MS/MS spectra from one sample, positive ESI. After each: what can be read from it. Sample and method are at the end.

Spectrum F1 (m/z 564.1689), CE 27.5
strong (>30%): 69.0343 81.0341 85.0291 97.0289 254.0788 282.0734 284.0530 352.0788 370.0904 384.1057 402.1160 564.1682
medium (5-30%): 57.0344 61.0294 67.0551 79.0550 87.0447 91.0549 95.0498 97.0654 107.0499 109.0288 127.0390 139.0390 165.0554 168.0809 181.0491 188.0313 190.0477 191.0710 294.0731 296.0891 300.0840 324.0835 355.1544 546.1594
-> Ion formula probably C24H31NNaO13+.
Peak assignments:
- 564.1682 C24H31NNaO13+ precursor
- 546.1594 C24H29NNaO12+ loss of H2O
- 402.1160 C18H21NNaO8+ loss of C6H10O5
- 384.1057 C18H19NNaO7+ loss of C6H12O6
- 370.0904 C17H17NNaO7+ loss of C7H14O6
- 355.1544 C21H23O5+
- 352.0788 C16H16O9+•
- 300.0840 C14H15NNaO5+
- 296.0891 C15H15NNaO4+
- 284.0530 C13H11NNaO5+
- 282.0734 C14H13NNaO4+
- 254.0788 C13H13NNaO3+
- 191.0710 C11H11O3+
- 190.0477 C8H9NNaO3+
- 188.0313 C8H7NNaO3+
- 181.0491 C9H9O4+
- 168.0809 C12H10N+
- 165.0554 C9H9O3+
- 139.0390 C7H7O3+
- 127.0390 C6H7O3+
- 109.0288 C6H5O2+
- 107.0499 C7H7O+
- 97.0654 C6H9O+
- 97.0289 C5H5O2+
- 95.0498 C6H7O+
- 91.0549 C7H7+
- 87.0447 C4H7O2+
- 85.0291 C4H5O2+
- 81.0341 C5H5O+
- 79.0550 C6H7+
- 69.0343 C4H5O+
- 67.0551 C5H7+
- 61.0294 C2H5O2+
- 57.0344 C3H5O+

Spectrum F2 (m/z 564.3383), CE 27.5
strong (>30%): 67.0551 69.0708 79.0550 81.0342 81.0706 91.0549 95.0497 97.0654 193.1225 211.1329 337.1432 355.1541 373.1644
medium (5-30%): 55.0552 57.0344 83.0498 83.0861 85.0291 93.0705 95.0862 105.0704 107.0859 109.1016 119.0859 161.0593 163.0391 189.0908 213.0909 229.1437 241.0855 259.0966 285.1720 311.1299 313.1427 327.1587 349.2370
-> Fragments with one fitting formula: 119.0859 C9H11+, 109.1016 C8H13+, 107.0859 C8H11+, 105.0704 C8H9+, 97.0654 C6H9O+, 95.0862 C7H11+, 95.0497 C6H7O+, 93.0705 C7H9+, 91.0549 C7H7+, 85.0291 C4H5O2+, 83.0861 C6H11+, 83.0498 C5H7O+.

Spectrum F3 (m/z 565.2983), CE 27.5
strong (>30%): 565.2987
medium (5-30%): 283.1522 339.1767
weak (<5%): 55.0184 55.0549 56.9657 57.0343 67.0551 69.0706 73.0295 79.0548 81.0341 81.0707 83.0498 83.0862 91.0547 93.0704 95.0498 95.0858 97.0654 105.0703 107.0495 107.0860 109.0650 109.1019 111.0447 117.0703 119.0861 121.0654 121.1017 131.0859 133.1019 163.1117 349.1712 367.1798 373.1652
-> The ion at 283.1522 would be the monomer if this is a proton-bound dimer. Fragments with one fitting formula: 163.1117 C11H15O+, 133.1019 C10H13+, 131.0859 C10H11+, 121.1017 C9H13+, 121.0654 C8H9O+, 119.0861 C9H11+, 117.0703 C9H9+, 111.0447 C6H7O2+, 109.1019 C8H13+, 109.0650 C7H9O+, 107.0860 C8H11+, 107.0495 C7H7O+, 105.0703 C8H9+, 97.0654 C6H9O+, 95.0858 C7H11+, 95.0498 C6H7O+, 93.0704 C7H9+, 91.0547 C7H7+, 83.0862 C6H11+, 83.0498 C5H7O+, 81.0341 C5H5O+, 79.0548 C6H7+, 55.0184 C3H3O+.

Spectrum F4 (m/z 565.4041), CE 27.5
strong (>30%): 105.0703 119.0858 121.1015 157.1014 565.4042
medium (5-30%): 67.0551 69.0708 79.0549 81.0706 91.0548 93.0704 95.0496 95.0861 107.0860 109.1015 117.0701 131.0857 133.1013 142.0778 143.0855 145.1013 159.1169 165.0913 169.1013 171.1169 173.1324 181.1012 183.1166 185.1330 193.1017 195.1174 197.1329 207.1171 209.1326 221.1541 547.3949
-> [M+H]+ of C40H52O2; a weak lead is CC(C#CC1=C(C)CC(O)CC1(C)C)=CC=CC(C)=CC=CC=C(C)C=CC=C(C)C#CC1C(C)=CC(O)CC1(C)C or something close to it. Likely class: Prenol lipids.
Candidates, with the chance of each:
- violaxanthin, CC(C=CC=C(C)C=CC12OC1(C)CC(O)CC2(C)C)=CC=CC=C(C)C=CC=C(C)C=CC12OC1(C)CC(O)CC2(C)C as [M+H-2H2O]+: 0.05
- CC(C#CC1=C(C)CC(O)CC1(C)C)=CC=CC(C)=CC=CC=C(C)C=CC=C(C)C#CC1C(C)=CC(O)CC1(C)C as [M+H]+: 0.05
- not listed: 0.90
Peak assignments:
- 565.4042 C40H53O2+ precursor
- 547.3949 C40H51O+ loss of H2O
- 221.1541 C14H21O2+
- 209.1326 C16H17+
- 207.1171 C16H15+
- 197.1329 C15H17+
- 195.1174 C15H15+
- 193.1017 C15H13+
- 185.1330 C14H17+
- 183.1166 C14H15+
- 181.1012 C14H13+
- 173.1324 C13H17+
- 171.1169 C13H15+
- 169.1013 C13H13+
- 165.0913 C10H13O2+
- 159.1169 C12H15+
- 157.1014 C12H13+
- 145.1013 C11H13+
- 143.0855 C11H11+
- 142.0778 C11H10+•
- 133.1013 C10H13+
- 131.0857 C10H11+
- 121.1015 C9H13+
- 119.0858 C9H11+
- 117.0701 C9H9+
- 109.1015 C8H13+
- 107.0860 C8H11+
- 105.0703 C8H9+
- 95.0861 C7H11+
- 95.0496 C6H7O+
- 93.0704 C7H9+
- 91.0548 C7H7+
- 81.0706 C6H9+
- 79.0549 C6H7+
- 69.0708 C5H9+
- 67.0551 C5H7+

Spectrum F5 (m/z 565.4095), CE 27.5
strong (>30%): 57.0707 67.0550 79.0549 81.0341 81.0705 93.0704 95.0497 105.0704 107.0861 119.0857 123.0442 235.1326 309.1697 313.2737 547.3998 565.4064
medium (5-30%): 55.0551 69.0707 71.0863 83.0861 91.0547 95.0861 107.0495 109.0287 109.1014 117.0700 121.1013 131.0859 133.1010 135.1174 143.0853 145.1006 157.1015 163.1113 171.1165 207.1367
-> Mass differences fit H2O to 547.3998. Fragments with one fitting formula: 157.1015 C12H13+, 135.1174 C10H15+, 131.0859 C10H11+, 123.0442 C7H7O2+, 121.1013 C9H13+, 119.0857 C9H11+, 117.0700 C9H9+, 109.1014 C8H13+, 109.0287 C6H5O2+, 107.0861 C8H11+, 107.0495 C7H7O+, 105.0704 C8H9+, 95.0861 C7H11+, 95.0497 C6H7O+, 93.0704 C7H9+, 91.0547 C7H7+, 83.0861 C6H11+, 81.0705 C6H9+, 81.0341 C5H5O+.

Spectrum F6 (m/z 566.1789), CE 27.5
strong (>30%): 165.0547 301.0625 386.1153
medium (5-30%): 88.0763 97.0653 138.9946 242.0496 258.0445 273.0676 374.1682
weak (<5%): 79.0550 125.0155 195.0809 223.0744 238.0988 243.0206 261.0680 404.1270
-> Fragments with one fitting formula: 97.0653 C6H9O+, 88.0763 C4H10NO+.

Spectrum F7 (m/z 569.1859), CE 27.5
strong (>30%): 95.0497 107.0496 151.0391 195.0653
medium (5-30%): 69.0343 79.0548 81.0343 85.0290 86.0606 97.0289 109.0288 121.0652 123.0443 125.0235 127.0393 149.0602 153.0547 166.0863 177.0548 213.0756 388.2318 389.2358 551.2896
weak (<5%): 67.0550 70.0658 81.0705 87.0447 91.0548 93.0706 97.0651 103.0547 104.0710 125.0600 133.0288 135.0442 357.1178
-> Ion C26H33O14+, likely [M+H]+ of C26H32O14; structure open.
Peak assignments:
- 213.0756 C10H13O5+
- 195.0653 C10H11O4+
- 177.0548 C10H9O3+
- 153.0547 C8H9O3+
- 151.0391 C8H7O3+
- 149.0602 C9H9O2+
- 135.0442 C8H7O2+
- 127.0393 C6H7O3+
- 125.0235 C6H5O3+
- 123.0443 C7H7O2+
- 121.0652 C8H9O+
- 109.0288 C6H5O2+
- 107.0496 C7H7O+
- 103.0547 C8H7+
- 97.0289 C5H5O2+
- 95.0497 C6H7O+
- 93.0706 C7H9+
- 91.0548 C7H7+
- 87.0447 C4H7O2+
- 85.0290 C4H5O2+
- 81.0705 C6H9+
- 81.0343 C5H5O+
- 79.0548 C6H7+
- 69.0343 C4H5O+

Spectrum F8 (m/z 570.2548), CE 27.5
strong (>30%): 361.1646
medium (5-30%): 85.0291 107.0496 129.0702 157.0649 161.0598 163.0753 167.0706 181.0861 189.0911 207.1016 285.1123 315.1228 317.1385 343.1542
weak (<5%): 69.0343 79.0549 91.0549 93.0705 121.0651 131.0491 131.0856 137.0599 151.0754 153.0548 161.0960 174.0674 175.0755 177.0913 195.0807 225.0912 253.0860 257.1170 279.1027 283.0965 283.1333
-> [M+NH4]+ of C27H36O12; a weak lead is COc1cc(C2Oc3c(OC)cc(CCCO)cc3C2COC2OC(CO)C(O)C(O)C2O)cc(OC)c1O or something close to it. Likely class: 2-arylbenzofuran flavonoids.
Candidates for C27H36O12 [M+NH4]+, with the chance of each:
- COc1cc(C2Oc3c(OC)cc(CCCO)cc3C2COC2OC(CO)C(O)C(O)C2O)cc(OC)c1O: 0.29
- not listed: 0.71
Peak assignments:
- 361.1646 C20H25O6+
- 343.1542 C20H23O5+
- 317.1385 C18H21O5+
- 315.1228 C18H19O5+
- 285.1123 C17H17O4+
- 283.0965 C17H15O4+
- 257.1170 C16H17O3+
- 207.1016 C12H15O3+
- 189.0911 C12H13O2+
- 181.0861 C10H13O3+
- 177.0913 C11H13O2+
- 175.0755 C11H11O2+
- 167.0706 C9H11O3+
- 163.0753 C10H11O2+
- 161.0598 C10H9O2+
- 157.0649 C11H9O+
- 137.0599 C8H9O2+
- 129.0702 C10H9+
- 121.0651 C8H9O+
- 107.0496 C7H7O+
- 91.0549 C7H7+
- 85.0291 C4H5O2+

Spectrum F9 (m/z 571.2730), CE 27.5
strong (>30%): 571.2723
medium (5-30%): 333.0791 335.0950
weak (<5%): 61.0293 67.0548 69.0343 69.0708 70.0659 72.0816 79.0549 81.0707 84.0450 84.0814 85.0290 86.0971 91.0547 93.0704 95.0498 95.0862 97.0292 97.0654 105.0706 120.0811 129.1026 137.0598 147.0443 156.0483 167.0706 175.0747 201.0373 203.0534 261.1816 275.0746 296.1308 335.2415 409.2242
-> Fragments with one fitting formula: 167.0706 C9H11O3+, 120.0811 C8H10N+, 97.0654 C6H9O+, 91.0547 C7H7+, 86.0971 C5H12N+, 85.0290 C4H5O2+, 84.0814 C5H10N+.

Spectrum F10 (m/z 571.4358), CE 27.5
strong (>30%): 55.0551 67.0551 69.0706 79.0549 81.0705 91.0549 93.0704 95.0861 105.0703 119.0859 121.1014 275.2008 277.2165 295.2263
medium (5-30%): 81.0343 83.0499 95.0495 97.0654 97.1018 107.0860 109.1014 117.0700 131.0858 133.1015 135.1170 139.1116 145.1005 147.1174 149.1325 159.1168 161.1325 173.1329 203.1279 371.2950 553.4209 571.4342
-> Ion formula probably C36H59O5+.
Peak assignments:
- 571.4342 C36H59O5+ precursor
- 371.2950 C25H39O2+
- 277.2165 C18H29O2+
- 275.2008 C18H27O2+
- 203.1279 C10H19O4+
- 173.1329 C13H17+
- 161.1325 C12H17+
- 159.1168 C12H15+
- 149.1325 C11H17+
- 147.1174 C11H15+
- 139.1116 C9H15O+
- 135.1170 C10H15+
- 133.1015 C10H13+
- 131.0858 C10H11+
- 121.1014 C9H13+
- 119.0859 C9H11+
- 117.0700 C9H9+
- 109.1014 C8H13+
- 107.0860 C8H11+
- 105.0703 C8H9+
- 97.1018 C7H13+
- 97.0654 C6H9O+
- 95.0861 C7H11+
- 95.0495 C6H7O+
- 93.0704 C7H9+
- 91.0549 C7H7+
- 83.0499 C5H7O+
- 81.0705 C6H9+
- 81.0343 C5H5O+
- 79.0549 C6H7+
- 69.0706 C5H9+
- 67.0551 C5H7+
- 55.0551 C4H7+

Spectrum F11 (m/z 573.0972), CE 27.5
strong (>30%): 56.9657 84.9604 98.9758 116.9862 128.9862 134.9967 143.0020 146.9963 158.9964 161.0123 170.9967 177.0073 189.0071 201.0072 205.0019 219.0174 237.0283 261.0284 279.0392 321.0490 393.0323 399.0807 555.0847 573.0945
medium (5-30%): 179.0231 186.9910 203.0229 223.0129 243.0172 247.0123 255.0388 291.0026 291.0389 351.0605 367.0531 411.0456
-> Mass differences fit C6H10O5 to 411.0456.

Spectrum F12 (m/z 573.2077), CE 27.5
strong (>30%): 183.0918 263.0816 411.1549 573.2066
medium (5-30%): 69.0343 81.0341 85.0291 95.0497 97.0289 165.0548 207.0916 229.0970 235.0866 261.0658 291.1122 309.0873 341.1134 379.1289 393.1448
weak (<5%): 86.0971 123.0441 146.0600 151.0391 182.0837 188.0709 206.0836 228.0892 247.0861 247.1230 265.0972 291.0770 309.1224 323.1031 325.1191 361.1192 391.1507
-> [M+H]+ of C28H32N2O11; a weak lead is C=CC1C(OC2OC(CO)C(O)C(O)C2O)OC=C(C(=O)OC)C1CC1=NC(C(=O)O)Cc2c1[nH]c1ccccc21 or something close to it.
Candidates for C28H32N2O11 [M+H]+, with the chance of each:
- C=CC1C(OC2OC(CO)C(O)C(O)C2O)OC=C(C(=O)OC)C1CC1=NC(C(=O)O)Cc2c1[nH]c1ccccc21: 0.60
- not listed: 0.40
Peak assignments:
- 573.2066 C28H33N2O11+ precursor
- 411.1549 C22H23N2O6+ loss of C6H10O5
- 393.1448 C22H21N2O5+ loss of C6H12O6
- 391.1507 C19H23N2O7+ loss of C9H10O4
- 379.1289 C21H19N2O5+ loss of C7H14O6
- 361.1192 C21H17N2O4+
- 341.1134 C18H17N2O5+
- 325.1191 C18H17N2O4+
- 323.1031 C18H15N2O4+
- 309.0873 C17H13N2O4+
- 291.0770 C17H11N2O3+
- 265.0972 C16H13N2O2+
- 263.0816 C16H11N2O2+
- 261.0658 C16H9N2O2+
- 247.1230 C17H15N2+
- 235.0866 C15H11N2O+
- 229.0970 C13H13N2O2+
- 207.0916 C14H11N2+
- 188.0709 C11H10NO2+
- 183.0918 C12H11N2+
- 165.0548 C9H9O3+
- 151.0391 C8H7O3+
- 146.0600 C9H8NO+
- 123.0441 C7H7O2+
- 97.0289 C5H5O2+
- 95.0497 C6H7O+
- 86.0971 C5H12N+
- 85.0291 C4H5O2+
- 81.0341 C5H5O+
- 69.0343 C4H5O+

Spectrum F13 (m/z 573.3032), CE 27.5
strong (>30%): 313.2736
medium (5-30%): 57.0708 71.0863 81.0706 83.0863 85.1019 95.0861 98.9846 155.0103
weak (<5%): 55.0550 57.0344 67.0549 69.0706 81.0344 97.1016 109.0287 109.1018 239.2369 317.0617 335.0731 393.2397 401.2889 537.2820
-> Probably LPI 16:0, C25H49O12P, as [M+H]+.
Peak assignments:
- 313.2736 C19H37O3+
- 155.0103 C3H8O5P+
- 109.1018 C8H13+
- 98.9846 H4O4P+
- 95.0861 C7H11+
- 85.1019 C6H13+
- 83.0863 C6H11+
- 81.0706 C6H9+
- 71.0863 C5H11+
- 67.0549 C5H7+
- 57.0708 C4H9+
- 57.0344 C3H5O+

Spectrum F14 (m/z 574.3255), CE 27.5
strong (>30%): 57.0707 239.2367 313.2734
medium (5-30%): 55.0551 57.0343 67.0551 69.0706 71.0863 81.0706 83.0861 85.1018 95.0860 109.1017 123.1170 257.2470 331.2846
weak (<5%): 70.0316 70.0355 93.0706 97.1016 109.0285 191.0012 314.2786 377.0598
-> The ion is C25H52NO11S+. Likely class: Glycerolipids.
Peak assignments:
- 331.2846 C19H39O4+
- 239.2367 C16H31O+
- 123.1170 C9H15+
- 109.1017 C8H13+
- 97.1016 C7H13+
- 95.0860 C7H11+
- 85.1018 C6H13+
- 83.0861 C6H11+
- 81.0706 C6H9+
- 71.0863 C5H11+
- 69.0706 C5H9+
- 67.0551 C5H7+
- 57.0707 C4H9+
- 57.0343 C3H5O+
- 55.0551 C4H7+

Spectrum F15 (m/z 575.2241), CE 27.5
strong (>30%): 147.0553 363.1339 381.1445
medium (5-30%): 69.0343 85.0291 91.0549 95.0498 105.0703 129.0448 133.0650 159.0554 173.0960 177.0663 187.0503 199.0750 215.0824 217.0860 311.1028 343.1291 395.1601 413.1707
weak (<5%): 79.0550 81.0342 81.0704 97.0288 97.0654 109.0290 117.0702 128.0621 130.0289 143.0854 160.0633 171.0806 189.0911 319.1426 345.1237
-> Fragments with one fitting formula: 173.0960 C12H13O+, 159.0554 C9H7N2O+, 147.0553 C8H7N2O+, 129.0448 C8H5N2+, 105.0703 C8H9+, 95.0498 C6H7O+, 91.0549 C7H7+, 85.0291 C4H5O2+. Formula candidates: C28H35N2O11+ (97% of fragment height).

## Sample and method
Source given for the study: Hydrangea macrophylla
Mass spectrometer: Q Exactive
Study: Reference metabolome of Hydrangea macrophylla, several tissues, redundant spectra removed
